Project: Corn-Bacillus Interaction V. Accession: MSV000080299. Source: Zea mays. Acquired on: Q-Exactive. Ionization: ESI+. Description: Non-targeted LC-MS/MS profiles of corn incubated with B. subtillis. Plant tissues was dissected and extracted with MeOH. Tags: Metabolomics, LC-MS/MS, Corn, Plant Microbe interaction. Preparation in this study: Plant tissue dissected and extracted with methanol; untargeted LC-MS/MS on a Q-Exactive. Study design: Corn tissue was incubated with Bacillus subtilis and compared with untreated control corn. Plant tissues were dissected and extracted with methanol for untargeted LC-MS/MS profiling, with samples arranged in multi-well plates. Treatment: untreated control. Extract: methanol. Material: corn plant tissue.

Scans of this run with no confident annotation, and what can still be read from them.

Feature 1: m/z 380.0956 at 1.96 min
380.0954/100.0 C15H19NNaO9+ (precursor)|218.0425/15.6 C9H9NNaO4+ (loss of C6H10O5)|185.0420/6.3 C6H10NaO5+ (loss of C9H9NO4)|219.0460/2.0|200.0318/1.7 C9H7NNaO3+ (loss of C6H12O6)|203.0554/0.6 C8H11O6+ (loss of C7H8NNaO3)
Result: Likely HMBOA + O-Hex, COc1ccc2c(c1)OC(OC1OC(CO)C(O)C(O)C1O)C(=O)N2 or a close isomer (C15H19NO9, [M+Na]+). Confidence 0.70.
Possible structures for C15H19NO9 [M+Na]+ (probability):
HMBOA + O-Hex, COc1ccc2c(c1)OC(OC1OC(CO)C(O)C(O)C1O)C(=O)N2 (0.70)
cyclo-dopa 5-O-glucoside, O=C(O)C1Cc2cc(OC3OC(CO)C(O)C(O)C3O)c(O)cc2N1 (0.08)
O=C1Nc2ccc(CO)cc2OC1OC1OC(CO)C(O)C(O)C1O (0.03)
none of these (0.19)

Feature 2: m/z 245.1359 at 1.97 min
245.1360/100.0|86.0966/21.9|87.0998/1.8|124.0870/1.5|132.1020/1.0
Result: Small ions: 86.0966 C5H12N+. Commonly read as 86.0966 (leucine or isoleucine immonium), though other structures fit. No formula scored well. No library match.

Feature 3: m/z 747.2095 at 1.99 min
194.0448/100.0 C9H8NO4+|166.0499/89.6 C8H8NO3+|212.0553/35.4 C9H10NO5+|195.0482/11.2|167.0534/8.2|110.0600/4.7 C6H8NO+|213.0587/4.2|138.0549/4.1 C7H8NO2+
Result: Best ion formula, uncertain: C30H39N2O20+. Likely class: Organooxygen compounds. Confidence 0.88.
Possible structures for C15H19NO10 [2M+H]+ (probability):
DIMBOA + O-Hex, COc1ccc2c(c1)OC(OC1OC(CO)C(O)C(O)C1O)C(=O)N2O (0.30)
none of these (0.70)

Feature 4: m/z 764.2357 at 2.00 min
194.0448/100.0 C9H8NO4+|166.0499/90.2 C8H8NO3+|212.0554/68.3 C9H10NO5+|195.0483/9.8|167.0534/7.7|213.0588/7.5|85.0285/4.7 C4H5O2+|138.0550/4.1 C7H8NO2+
Result: Best ion formula, uncertain: C30H42N3O20+. Another ion of the same compound would help confirm this. Confidence 0.58.

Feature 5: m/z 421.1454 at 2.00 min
224.0554/100.0 C10H10NO5+ (loss of C6H15NO6)|196.0604/67.2 C9H10NO4+|242.0658/16.3 C10H12NO6+ (loss of C6H13NO5)|181.0368/14.4 C8H7NO4+•|225.0591/14.4|197.0638/8.1|153.0544/7.0 C8H9O3+|137.0471/6.6
Result: Likely COc1ccc2c(c1OC)OC(OC1OC(CO)C(O)C(O)C1O)C(=O)N2O or a close isomer (C16H21NO11, [M+NH4]+). Likely class: Organooxygen compounds. Confidence 0.72.
Possible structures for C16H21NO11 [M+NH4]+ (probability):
COc1ccc2c(c1OC)OC(OC1OC(CO)C(O)C(O)C1O)C(=O)N2O (0.72)
none of these (0.28)

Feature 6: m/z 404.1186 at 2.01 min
224.0554/100.0 C10H10NO5+ (loss of C6H12O6)|196.0604/76.3 C9H10NO4+|181.0369/20.9 C8H7NO4+•|225.0592/14.6|137.0472/12.5 C7H7NO2+•|153.0548/9.5 C8H9O3+|197.0639/8.7|179.0576/5.0|242.0655/4.1 C10H12NO6+ (loss of C6H10O5)|168.0655/4.0 C8H10NO3+
Result: [M+H]+ of C16H21NO11; a weak lead is COc1ccc2c(c1OC)OC(OC1OC(CO)C(O)C(O)C1O)C(=O)N2O or something close to it. Likely class: Organooxygen compounds. Confidence 0.58.
Possible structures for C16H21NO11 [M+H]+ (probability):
COc1ccc2c(c1OC)OC(OC1OC(CO)C(O)C(O)C1O)C(=O)N2O (0.58)
COc1cc2c(cc1OC)N(O)C(=O)C(OC1OC(CO)C(O)C(O)C1O)O2 (in silico) (0.03)
none of these (0.39)

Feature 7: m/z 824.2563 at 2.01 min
224.0555/100.0 C10H10NO5+|196.0605/59.7 C9H10NO4+|242.0659/53.5 C10H12NO6+|225.0592/12.5|181.0369/10.0 C8H7NO4+•|197.0640/6.2|243.0691/6.2|153.0545/4.5 C8H9O3+
Result: Best ion formula, uncertain: C32H46N3O22+. Another ion of the same compound would help confirm this. Confidence 0.88.

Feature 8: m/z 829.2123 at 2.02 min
426.1007/100.0|185.0421/58.9 C6H10NaO5+|231.0475/34.6 C7H12NaO7+|427.1040/20.4|203.0525/13.4 C6H12NaO6+|191.0552/12.8 C7H11O6+|186.0455/4.4
Result: Best ion formula, uncertain: C32H42N2NaO22+. Likely class: Organooxygen compounds. Confidence 0.54.

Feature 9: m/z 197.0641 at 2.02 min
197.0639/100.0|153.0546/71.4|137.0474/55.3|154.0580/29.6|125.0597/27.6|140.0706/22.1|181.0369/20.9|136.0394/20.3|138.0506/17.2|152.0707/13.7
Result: Ion C9H10NO4+, likely [M+H]+ of C9H9NO4; structure open. What was isolated is the M+1 isotope of that ion. Confidence 0.92.

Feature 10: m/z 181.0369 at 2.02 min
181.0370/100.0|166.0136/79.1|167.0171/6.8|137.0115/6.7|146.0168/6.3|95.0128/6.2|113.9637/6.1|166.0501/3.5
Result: Probably not a sample metabolite as such: calcium adduct ion, CaC2H11N3O4+. Confidence 0.57.

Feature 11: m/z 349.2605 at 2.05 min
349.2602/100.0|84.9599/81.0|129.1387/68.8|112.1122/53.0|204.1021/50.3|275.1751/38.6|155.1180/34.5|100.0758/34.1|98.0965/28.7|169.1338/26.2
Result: Small ions: 129.1387 C7H17N2+, 112.1122 C7H14N+, 98.0965 C6H12N+. No formula scored well. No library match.

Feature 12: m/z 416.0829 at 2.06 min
168.0292/100.0 C7H6NO4+|85.0285/78.0 C4H5O2+|127.0390/66.4 C6H7O3+|97.0285/44.5 C5H5O2+|166.0501/37.9 C8H8NO3+|109.0285/35.2 C6H5O2+|84.9599/26.1|194.0478/25.0|178.0527/24.9|81.0337/23.3 C5H5O+
Result: Ion C16H18NO12+, likely [M+H]+ of C16H17NO12; structure open. Confidence 0.74.

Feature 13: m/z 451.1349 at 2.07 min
166.0499/100.0 C8H8NO3+|138.0550/55.2 C7H8NO2+|110.0601/17.0 C6H8NO+|167.0534/9.9|194.0448/6.4 C9H8NO4+|139.0584/5.1|122.0600/4.6 C7H8NO+
Result: Best ion formula, uncertain: C20H23N2O10+. Confidence 0.72.
Possible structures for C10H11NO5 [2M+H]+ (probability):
HDMBOA, COc1ccc2c(c1)OC(O)C(=O)N2OC (0.30)
4-hydroxy-2,7-dimethoxy-1,4-benzoxazin-3-one, COc1ccc2c(c1)OC(OC)C(=O)N2O (0.14)
none of these (0.56)

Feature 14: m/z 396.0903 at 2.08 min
185.0421/100.0 C6H10NaO5+|231.0477/40.4 C7H12NaO7+ (loss of C8H7NO3)|203.0524/17.5 C6H12NaO6+ (loss of C9H7NO4)|396.0902/13.2 C15H19NNaO10+ (precursor)|237.0280/10.4 C10H7NO6+•|219.0175/10.3|329.0540/9.8|186.0455/7.7|178.0503/7.4 C9H8NO3+|98.9753/5.2
Result: [M+Na]+ of C15H19NO10; a weak lead is DIMBOA + O-Hex, COc1ccc2c(c1)OC(OC1OC(CO)C(O)C(O)C1O)C(=O)N2O or something close to it. This scan alone may not settle the call. Confidence 0.57.
Possible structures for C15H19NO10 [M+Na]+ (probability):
DIMBOA + O-Hex, COc1ccc2c(c1)OC(OC1OC(CO)C(O)C(O)C1O)C(=O)N2O (0.57)
O=C1C(OC2OC(CO)C(O)C(O)C2O)Oc2cc(CO)ccc2N1O (0.04)
none of these (0.39)

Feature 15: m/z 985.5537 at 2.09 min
493.2805/100.0|494.2835/33.1|265.0854/16.7|155.1178/10.4 C8H15N2O+|229.2021/7.0 C11H25N4O+|251.0699/6.4 C16H11O3+|464.2538/5.8|98.0964/5.3 C6H12N+
Result: Best ion formula, uncertain: C56H73N8O8+. Confidence 0.62.

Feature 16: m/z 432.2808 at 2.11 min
166.0499/100.0 C8H8NO3+|178.0499/42.7 C9H8NO3+|89.0597/42.4 C4H9O2+|84.9598/42.4|223.0316/37.3|133.0860/32.5 C6H13O3+|240.0179/24.5|150.0551/21.7 C8H8NO2+|258.0284/20.6|110.0600/18.4
Result: Best ion formula, uncertain: C18H42NO10+. Confidence 0.83.

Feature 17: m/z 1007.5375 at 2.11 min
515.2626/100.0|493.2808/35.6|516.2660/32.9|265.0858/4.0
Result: Ion C56H72N8NaO8+, likely [2M+Na]+ of C28H36N4O4; structure open. Another ion of the same compound would help confirm this. Confidence 0.74.

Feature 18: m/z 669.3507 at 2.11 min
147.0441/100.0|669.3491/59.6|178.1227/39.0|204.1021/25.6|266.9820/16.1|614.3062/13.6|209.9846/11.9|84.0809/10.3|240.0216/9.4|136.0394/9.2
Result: Small ions: 84.0809 C5H10N+. No formula scored well. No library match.

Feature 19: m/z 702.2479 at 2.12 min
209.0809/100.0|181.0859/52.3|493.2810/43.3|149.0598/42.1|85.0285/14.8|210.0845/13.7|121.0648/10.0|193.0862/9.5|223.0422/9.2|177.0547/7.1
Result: Small ions: 85.0285 C4H5O2+. No formula scored well. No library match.

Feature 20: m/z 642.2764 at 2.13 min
209.0809/100.0 C11H13O4+|181.0860/52.6 C10H13O3+|149.0598/40.3 C9H9O2+|210.0849/16.6|85.0285/10.0 C4H5O2+|121.0648/9.4 C8H9O+|193.0860/8.3 C11H13O3+|177.0547/7.9 C10H9O3+|182.0896/6.7|371.1337/4.8 C17H23O9+
Result: Ion C30H44NO14+, likely [M+NH4]+ of C30H40O14; structure open. Confidence 0.86.

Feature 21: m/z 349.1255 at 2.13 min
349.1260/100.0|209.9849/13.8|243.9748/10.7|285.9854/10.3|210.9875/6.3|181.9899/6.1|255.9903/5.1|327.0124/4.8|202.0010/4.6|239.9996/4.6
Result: No formula scored well. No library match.

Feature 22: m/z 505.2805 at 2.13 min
505.2809/100.0 C29H37N4O4+ (precursor)|265.0857/70.3 C17H13O3+|462.2387/44.2 C27H32N3O4+ (loss of C2H5N)|153.1023/16.8 C8H13N2O+|419.1963/16.4 C25H27N2O4+ (loss of C4H10N2)|266.0891/15.7|463.2418/14.7|84.0809/12.6 C5H10N+|450.2385/12.4 C26H32N3O4+ (loss of C3H5N)|119.0492/11.3 C8H7O+
Result: Best ion formula, uncertain: C29H37N4O4+. Confidence 0.59.

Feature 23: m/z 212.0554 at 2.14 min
166.0499/100.0 C8H8NO3+ (loss of CH2O2)|194.0448/70.2 C9H8NO4+ (loss of H2O)|110.0601/33.3 C6H8NO+ (loss of C3H2O4)|95.0491/19.5 C6H7O+ (loss of C3H3NO4)|138.0549/14.1 C7H8NO2+ (loss of C2H2O3)|123.0440/12.7 C7H7O2+ (loss of C2H3NO3)|122.0600/12.0 C7H8NO+ (loss of C2H2O4)|167.0533/11.3|195.0482/9.5|151.0265/6.9
Result: Likely DIMBOA, COc1ccc2c(c1)OC(O)C(=O)N2O (C9H9NO5, [M+H]+). Likely class: Benzoxazines. Confidence 0.80.
Possible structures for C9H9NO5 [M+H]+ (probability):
DIMBOA, COc1ccc2c(c1)OC(O)C(=O)N2O (0.80)
none of these (0.20)

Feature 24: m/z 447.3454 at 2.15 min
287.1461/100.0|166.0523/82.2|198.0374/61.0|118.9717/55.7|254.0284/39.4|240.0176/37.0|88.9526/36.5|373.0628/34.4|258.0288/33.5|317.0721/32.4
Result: No formula scored well. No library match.

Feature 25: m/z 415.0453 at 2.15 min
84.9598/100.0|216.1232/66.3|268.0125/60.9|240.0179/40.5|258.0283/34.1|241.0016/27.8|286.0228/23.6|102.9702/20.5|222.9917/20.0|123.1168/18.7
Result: Small ions: 123.1168 C9H15+. No formula scored well. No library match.

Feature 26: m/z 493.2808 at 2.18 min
493.2809/100.0 C28H37N4O4+ (precursor)|265.0856/42.2 C17H13O3+|155.1179/25.9 C8H15N2O+|251.0701/16.9 C16H11O3+|229.2023/14.1 C11H25N4O+|119.0492/12.5 C8H7O+|98.0965/11.6 C6H12N+|266.0889/9.4|464.2542/8.9 C27H34N3O4+ (loss of CH3N)|120.0573/8.8 C8H8O+•
Result: [M+H]+ of C28H36N4O4; a weak lead is O=C1C2c3cc(ccc3OC2c2ccc(O)cc2)C2CC(O)=NCCCN1CCCCNCCCN2 or something close to it. Likely class: 2-arylbenzofuran flavonoids. Confidence 0.52.
Possible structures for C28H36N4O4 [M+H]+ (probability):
O=C1C2c3cc(ccc3OC2c2ccc(O)cc2)C2CC(O)=NCCCN1CCCCNCCCN2 (0.35)
O=C1CC2NCCCNCCCCN(CCCN1)C(=O)C=Cc1ccc(O)c(c1)Oc1ccc2cc1 (0.12)
O=C1CC2NCCCNCCCCN(CCCN1)C(=O)C1c3c(cccc32)OC1c1ccc(O)cc1 (0.11)
O=C1CC2NCCCCNCCCN(CCCN1)C(=O)C1c3cc2ccc3OC1c1ccc(O)cc1 (0.06)
none of these (0.36)

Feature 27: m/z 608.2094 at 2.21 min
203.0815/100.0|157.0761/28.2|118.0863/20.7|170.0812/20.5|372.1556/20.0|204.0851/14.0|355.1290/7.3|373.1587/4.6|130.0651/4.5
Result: Small ions: 157.0761 C10H9N2+, 118.0863 C5H12NO2+. No formula scored well. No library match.

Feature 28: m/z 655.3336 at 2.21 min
265.0858/100.0 C17H13O3+|655.3340/55.2 C34H47N4O9+ (precursor)|462.2390/38.4 C27H32N3O4+ (loss of C7H15NO5)|448.2236/22.9 C26H30N3O4+|155.1179/20.4 C8H15N2O+|266.0896/19.6|119.0493/19.2 C8H7O+|84.0810/18.3 C5H10N+|198.1603/17.8 C10H20N3O+|535.2917/17.6
Result: Best ion formula, uncertain: C34H47N4O9+. Confidence 0.56.

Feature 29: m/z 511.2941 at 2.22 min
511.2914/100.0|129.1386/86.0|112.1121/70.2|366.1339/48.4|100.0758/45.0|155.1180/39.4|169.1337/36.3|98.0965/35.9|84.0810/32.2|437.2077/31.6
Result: Small ions: 129.1386 C7H17N2+, 112.1121 C7H14N+, 98.0965 C6H12N+, 84.0810 C5H10N+. Commonly read as 84.0810 (lysine or pipecolate immonium), though other structures fit. No formula scored well. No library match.

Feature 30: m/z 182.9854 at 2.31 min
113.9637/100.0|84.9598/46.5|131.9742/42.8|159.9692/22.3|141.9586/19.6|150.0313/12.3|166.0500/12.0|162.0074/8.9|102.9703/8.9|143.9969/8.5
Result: Likely inorganic or metal-containing ion. Confidence 0.80.

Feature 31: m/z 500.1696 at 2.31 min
232.0708/100.0 C11H10N3O3+|161.0599/63.1 C10H9O2+|193.0859/29.0 C11H13O3+|179.0504/21.4 C8H9N3S+•|133.0661/20.8|262.1082/19.4 C14H16NO4+|292.1194/19.4 C15H18NO5+|233.0820/16.7 C13H13O4+|308.0937/14.2|130.0873/8.4
Result: Ion C21H30N3O9S+, likely [M+H]+ of C21H29N3O9S; structure open. Likely class: Carboxylic acids and derivatives. This scan alone may not settle the call. Confidence 0.86.
Possible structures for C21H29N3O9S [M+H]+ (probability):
sinapyl-glutathione, COc1cc(C=CCNC(CCC(=O)NC(CS)C(=O)NCC(=O)O)C(=O)O)cc(OC)c1O (0.10)
S-sinapylglutathione, COc1cc(C=CCSCC(NC(=O)CCC(N)C(=O)O)C(=O)NCC(=O)O)cc(OC)c1O (0.07)
none of these (0.83)

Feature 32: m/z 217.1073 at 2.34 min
173.0809/100.0 C8H13O4+ (loss of C2H4O)|155.0703/99.7 C8H11O3+ (loss of C2H6O2)|217.1072/75.6 C10H17O5+ (precursor)|111.0441/65.2 C6H7O2+ (loss of C4H10O3)|178.0499/22.1|129.0546/21.0 C6H9O3+ (loss of C4H8O2)|83.0493/16.1 C5H7O+ (loss of C5H10O4)|101.0598/15.3 C5H9O2+ (loss of C5H8O3)|89.0598/12.6 C4H9O2+ (loss of C6H8O3)|199.0966/10.7 C10H15O4+ (loss of H2O)
Result: Tentatively Lactone G (AA-DEG), O=C1CCCCC(=O)OCCOCCO1 (C10H16O5, [M+H]+). Confidence 0.61.
Possible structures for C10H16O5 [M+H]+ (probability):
Lactone G (AA-DEG), O=C1CCCCC(=O)OCCOCCO1 (0.61)
none of these (0.39)

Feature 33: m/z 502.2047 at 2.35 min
502.2046/100.0 C24H33NNaO9+ (precursor)|232.0707/70.1 C11H13NaO4+•|292.1151/19.9 C13H19NNaO5+|233.0769/19.8|262.1047/13.3 C12H17NNaO4+|248.0892/6.0 C11H15NNaO4+|217.0470/4.0 C10H10NaO4+|293.1186/3.0|274.1043/3.0 C13H17NNaO4+
Result: Ion C24H33NNaO9+, likely [M+Na]+ of C24H33NO9; structure open. Confidence 0.79.
Possible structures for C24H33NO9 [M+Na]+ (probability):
COc1cc(C(NCCO)C(CO)Oc2c(OC)cc(C=CCO)cc2OC)cc(OC)c1O (in silico) (0.20)
none of these (0.80)

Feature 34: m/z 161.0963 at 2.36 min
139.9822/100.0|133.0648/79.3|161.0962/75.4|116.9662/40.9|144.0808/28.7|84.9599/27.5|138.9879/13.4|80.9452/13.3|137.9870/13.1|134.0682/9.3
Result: Best ion formula, uncertain: C11H13O+. This scan alone may not settle the call. Much of the strong signal is not assigned to this ion.
